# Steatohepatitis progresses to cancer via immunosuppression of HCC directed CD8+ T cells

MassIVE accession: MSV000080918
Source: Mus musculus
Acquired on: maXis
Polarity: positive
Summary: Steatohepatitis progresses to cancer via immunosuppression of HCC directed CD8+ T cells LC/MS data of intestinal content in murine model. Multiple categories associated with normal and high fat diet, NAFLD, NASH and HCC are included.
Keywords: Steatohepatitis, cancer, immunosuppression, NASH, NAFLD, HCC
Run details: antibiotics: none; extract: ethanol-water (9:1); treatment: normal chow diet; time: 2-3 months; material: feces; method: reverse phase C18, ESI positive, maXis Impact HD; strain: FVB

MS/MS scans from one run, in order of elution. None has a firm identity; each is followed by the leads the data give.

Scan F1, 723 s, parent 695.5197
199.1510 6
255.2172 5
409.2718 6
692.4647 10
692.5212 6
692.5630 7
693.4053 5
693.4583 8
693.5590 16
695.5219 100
Tentative composition C42H72NaO6+. Another ion of the same compound would help confirm this.

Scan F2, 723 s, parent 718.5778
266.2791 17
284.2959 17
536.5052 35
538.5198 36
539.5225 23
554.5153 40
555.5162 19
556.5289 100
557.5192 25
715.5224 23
A weak lead: PC O-32:1, C40H80NO7P, [M+H]+. This scan alone may not settle the call. Confidence 0.62.

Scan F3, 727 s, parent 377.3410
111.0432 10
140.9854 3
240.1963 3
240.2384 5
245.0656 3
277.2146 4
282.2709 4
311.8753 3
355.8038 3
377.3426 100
Main product ions: 277.2146 C18H29O2+, 111.0432 C6H7O2+. C25H45O2+; most likely C25H44O2 as [M+H]+. No structure assigned.

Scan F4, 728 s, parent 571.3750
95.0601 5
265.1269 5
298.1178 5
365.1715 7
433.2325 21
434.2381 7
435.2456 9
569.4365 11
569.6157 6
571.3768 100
Tentative composition C36H52NaO4+.

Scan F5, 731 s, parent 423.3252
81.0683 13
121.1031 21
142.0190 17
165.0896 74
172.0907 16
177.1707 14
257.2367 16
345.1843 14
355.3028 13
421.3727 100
Composition C29H43O2+; not identified further. This scan alone may not settle the call.

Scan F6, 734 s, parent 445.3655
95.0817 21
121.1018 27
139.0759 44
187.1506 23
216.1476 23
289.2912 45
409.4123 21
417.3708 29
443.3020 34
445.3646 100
Precursor loses CO to 417.3708. Tentative composition C29H49O3+. This scan alone may not settle the call. Some main peaks are unassigned, so the spectrum may be mixed.

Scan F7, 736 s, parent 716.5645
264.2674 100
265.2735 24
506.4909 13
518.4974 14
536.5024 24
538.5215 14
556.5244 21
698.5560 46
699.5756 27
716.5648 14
Precursor loses C6H12O6 to 536.5024. Fragments: 698.5560 C40H76NO8+, 536.5024 C34H66NO3+, 506.4909 C33H64NO2+, 264.2674 C18H34N+. C40H78NO9+; most likely C40H77NO9 as [M+H]+. No structure assigned. Likely class: Sphingolipids. Confidence 0.75.

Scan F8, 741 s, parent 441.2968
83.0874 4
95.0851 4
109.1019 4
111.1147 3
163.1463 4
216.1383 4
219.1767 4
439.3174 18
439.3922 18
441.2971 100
Fragments: 109.1019 C8H13+, 95.0851 C7H11+. Tentative composition C26H42NaO4+.
